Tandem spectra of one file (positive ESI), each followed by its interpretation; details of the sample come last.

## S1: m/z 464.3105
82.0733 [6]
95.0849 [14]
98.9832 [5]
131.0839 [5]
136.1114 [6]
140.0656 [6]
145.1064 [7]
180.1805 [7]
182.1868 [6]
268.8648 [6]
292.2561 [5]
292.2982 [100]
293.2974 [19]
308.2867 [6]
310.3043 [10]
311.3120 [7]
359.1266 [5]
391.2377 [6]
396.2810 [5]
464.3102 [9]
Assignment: A weak lead: LPE O-18:2, C23H46NO6P, [M+H]+. A better scan would help confirm this. RT = 7.0 min.
Annotated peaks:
95.0849: C7H11+
98.9832: H4O4P+
136.1114: C9H14N+
292.2982: C20H38N+
464.3102: C23H47NO6P+ precursor

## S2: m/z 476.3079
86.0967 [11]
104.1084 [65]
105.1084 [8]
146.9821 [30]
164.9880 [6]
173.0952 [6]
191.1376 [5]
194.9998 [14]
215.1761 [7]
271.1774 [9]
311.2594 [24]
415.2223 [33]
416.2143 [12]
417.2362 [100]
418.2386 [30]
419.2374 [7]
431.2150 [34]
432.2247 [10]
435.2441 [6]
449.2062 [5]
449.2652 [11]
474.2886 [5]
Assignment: The ion is C22H48NNaO6P+. A better scan would help confirm this. RT = 6.2 min

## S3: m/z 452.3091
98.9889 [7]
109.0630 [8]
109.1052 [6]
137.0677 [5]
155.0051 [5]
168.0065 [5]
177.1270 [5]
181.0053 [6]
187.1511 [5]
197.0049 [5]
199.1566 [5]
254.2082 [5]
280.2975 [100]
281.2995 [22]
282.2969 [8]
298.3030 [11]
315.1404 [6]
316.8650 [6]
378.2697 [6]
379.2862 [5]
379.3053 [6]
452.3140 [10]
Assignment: Tentative composition C22H47NO6P+. A better scan would help confirm this. RT = 7.0 min

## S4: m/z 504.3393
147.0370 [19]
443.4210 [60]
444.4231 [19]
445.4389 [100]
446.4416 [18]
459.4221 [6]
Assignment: The ion is C24H52NNaO6P+. A better scan would help confirm this. Much of the strong signal is not assigned to this ion. RT = 6.8 min

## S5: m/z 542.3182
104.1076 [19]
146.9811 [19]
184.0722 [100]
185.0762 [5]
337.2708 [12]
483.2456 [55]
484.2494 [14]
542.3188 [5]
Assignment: Tentative composition C26H50NNaO7P+. Likely class: Glycerophospholipids. RT = 6.4 min.
Annotated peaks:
104.1076: C5H14NO+
146.9811: C2H5NaO4P+
337.2708: C19H38NaO3+
483.2456: C23H41NaO7P+ (C3H9N lost)
542.3188: C26H50NNaO7P+ precursor

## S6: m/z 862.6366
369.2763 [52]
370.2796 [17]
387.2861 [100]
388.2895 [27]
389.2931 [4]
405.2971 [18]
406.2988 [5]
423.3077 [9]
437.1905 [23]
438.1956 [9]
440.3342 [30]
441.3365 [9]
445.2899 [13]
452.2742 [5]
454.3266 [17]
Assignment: Tentative composition C50H88NO10+. Another ion of the same compound would help confirm this. RT = 6.1 min

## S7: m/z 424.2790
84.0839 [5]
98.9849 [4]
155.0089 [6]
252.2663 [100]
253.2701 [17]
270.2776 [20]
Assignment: The ion is C20H43NO6P+. A better scan would help confirm this. RT = 6.5 min

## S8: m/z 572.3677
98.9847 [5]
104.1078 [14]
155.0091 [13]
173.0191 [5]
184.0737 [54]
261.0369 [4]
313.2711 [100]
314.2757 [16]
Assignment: The ion is C30H55NO7P+. A better scan would help confirm this. RT = 6.9 min

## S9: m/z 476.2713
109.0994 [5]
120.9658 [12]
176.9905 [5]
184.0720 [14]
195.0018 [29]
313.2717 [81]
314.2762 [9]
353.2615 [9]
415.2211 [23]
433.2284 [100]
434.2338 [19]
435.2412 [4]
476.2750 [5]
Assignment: A weak lead: LPE 16:0, C21H44NO7P, [M+Na]+. RT = 6.5 min.
Annotated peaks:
195.0018: C3H9NaO6P+
313.2717: C19H37O3+
415.2211: C19H37NaO6P+ (C2H7NO lost)
476.2750: C21H44NNaO7P+ precursor

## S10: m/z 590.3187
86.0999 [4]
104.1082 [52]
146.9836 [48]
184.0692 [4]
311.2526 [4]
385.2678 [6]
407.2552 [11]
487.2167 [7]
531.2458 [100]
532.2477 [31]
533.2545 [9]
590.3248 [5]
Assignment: A weak lead: LPC 22:6, C30H50NO7P, [M+Na]+. A better scan would help confirm this. RT = 6.4 min.
Annotated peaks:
146.9836: C4H4O4P+
531.2458: C27H41NaO7P+ (C3H9N lost)
590.3248: C30H50NNaO7P+ precursor

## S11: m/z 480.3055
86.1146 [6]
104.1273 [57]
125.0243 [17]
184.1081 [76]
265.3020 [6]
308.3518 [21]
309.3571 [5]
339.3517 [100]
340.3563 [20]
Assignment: The ion is C23H47NO7P+. A better scan would help confirm this. RT = 6.7 min

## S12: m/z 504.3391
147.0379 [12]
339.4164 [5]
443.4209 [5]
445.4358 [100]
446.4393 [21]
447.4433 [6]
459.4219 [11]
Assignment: The ion is C24H52NNaO6P+. A better scan would help confirm this. Much of the strong signal is not assigned to this ion. RT = 6.7 min

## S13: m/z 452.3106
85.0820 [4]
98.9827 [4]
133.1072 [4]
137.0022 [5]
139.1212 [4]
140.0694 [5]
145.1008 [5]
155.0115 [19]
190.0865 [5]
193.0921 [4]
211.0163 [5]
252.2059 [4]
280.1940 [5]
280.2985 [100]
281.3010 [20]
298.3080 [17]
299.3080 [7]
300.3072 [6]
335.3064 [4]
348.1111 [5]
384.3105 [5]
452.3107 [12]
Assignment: A weak lead: LPE O-17:1, C22H46NO6P, [M+H]+. A better scan would help confirm this. RT = 7.0 min.
Annotated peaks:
140.0694: C7H10NO2+
145.1008: C11H13+
190.0865: C11H12NO2+
280.2985: C19H38N+
452.3107: C22H47NO6P+ precursor

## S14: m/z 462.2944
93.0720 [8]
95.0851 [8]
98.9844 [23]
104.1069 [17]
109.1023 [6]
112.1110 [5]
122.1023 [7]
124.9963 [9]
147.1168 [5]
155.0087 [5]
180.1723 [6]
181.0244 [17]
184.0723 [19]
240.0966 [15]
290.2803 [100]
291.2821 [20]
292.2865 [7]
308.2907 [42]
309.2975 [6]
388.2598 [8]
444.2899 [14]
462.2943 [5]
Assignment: Tentative composition C23H45NO6P+. A better scan would help confirm this. RT = 6.5 min

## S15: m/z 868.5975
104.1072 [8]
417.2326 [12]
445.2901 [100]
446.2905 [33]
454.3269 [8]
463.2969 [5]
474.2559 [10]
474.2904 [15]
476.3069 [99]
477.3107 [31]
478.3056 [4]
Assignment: Tentative composition C50H84NaO10+. The selected precursor is its M+1 isotope peak. RT = 6.1 min

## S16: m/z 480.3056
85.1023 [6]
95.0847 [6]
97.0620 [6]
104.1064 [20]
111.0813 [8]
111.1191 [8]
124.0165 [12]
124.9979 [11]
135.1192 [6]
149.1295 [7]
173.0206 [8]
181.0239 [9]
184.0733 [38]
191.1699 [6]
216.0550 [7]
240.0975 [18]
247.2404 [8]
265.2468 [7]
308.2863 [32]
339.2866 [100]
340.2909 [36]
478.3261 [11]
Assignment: The ion is C23H47NO7P+. A better scan would help confirm this. RT = 6.7 min

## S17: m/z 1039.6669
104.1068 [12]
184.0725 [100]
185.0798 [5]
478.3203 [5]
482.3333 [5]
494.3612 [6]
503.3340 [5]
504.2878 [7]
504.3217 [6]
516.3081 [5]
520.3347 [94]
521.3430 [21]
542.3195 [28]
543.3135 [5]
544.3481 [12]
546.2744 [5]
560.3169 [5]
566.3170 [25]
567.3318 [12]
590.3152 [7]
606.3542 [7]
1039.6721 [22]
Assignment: Tentative composition C52H101N2O14P2+. A better scan would help confirm this. Much of the strong signal is not assigned to this ion. RT = 6.3 min

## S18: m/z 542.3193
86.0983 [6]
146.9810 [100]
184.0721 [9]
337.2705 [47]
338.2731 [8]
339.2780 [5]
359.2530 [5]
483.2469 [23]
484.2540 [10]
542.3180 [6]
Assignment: C26H50NNaO7P+; most likely C26H50NO7P as [M+Na]+. No structure assigned. RT = 6.3 min.
Annotated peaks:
146.9810: C2H5NaO4P+
337.2705: C19H38NaO3+
483.2469: C23H41NaO7P+ (C3H9N lost)
542.3180: C26H50NNaO7P+ precursor

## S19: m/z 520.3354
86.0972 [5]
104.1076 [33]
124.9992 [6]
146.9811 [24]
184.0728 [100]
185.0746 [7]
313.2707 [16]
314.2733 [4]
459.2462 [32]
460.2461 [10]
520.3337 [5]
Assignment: A weak lead: LPC 18:2, C26H50NO7P, [M+H]+. RT = 6.5 min.
Annotated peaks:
86.0972: C5H12N+
104.1076: C5H14NO+
124.9992: C2H6O4P+
184.0728: C5H15NO4P+
520.3337: C26H51NO7P+ precursor

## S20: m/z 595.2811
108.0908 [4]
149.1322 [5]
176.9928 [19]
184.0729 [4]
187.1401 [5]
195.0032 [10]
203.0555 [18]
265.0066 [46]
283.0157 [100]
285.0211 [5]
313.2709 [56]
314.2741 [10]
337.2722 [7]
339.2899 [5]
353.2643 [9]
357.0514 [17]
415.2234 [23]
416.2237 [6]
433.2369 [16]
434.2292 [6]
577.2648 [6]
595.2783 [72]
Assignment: Precursor loses C6H12O6 to 415.2234. Low-mass fragments fit 149.1322 C11H17+. Formula: undetermined. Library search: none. RT = 7.0 min

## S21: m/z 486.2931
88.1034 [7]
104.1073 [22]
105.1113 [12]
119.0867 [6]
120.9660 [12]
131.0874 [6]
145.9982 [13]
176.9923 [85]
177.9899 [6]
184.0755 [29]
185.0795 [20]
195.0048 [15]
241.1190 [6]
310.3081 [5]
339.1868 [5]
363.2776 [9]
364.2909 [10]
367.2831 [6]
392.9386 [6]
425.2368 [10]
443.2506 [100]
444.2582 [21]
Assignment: A weak lead: LPE O-18:2, C23H46NO6P, [M+Na]+. RT = 6.9 min.
Annotated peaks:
104.1073: C5H14NO+
145.9982: C2H6NNaO3P+
176.9923: C3H7NaO5P+
177.9899: C4H5NO5P+
184.0755: C12H10NO+
443.2506: C21H41NaO6P+ (C2H5N lost)

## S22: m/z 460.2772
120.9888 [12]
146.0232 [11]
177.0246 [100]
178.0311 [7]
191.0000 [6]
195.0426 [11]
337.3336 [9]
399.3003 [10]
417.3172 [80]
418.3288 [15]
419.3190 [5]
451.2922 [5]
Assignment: The ion is C21H44NNaO6P+. A better scan would help confirm this. RT = 6.7 min

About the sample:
Organism or sample type: Mus musculus
Instrument: maXis 4G
Extract: methanol-water (7:3)
Material: stomach
Treatment: vehicle
Data set: Bile acids gavage experiment
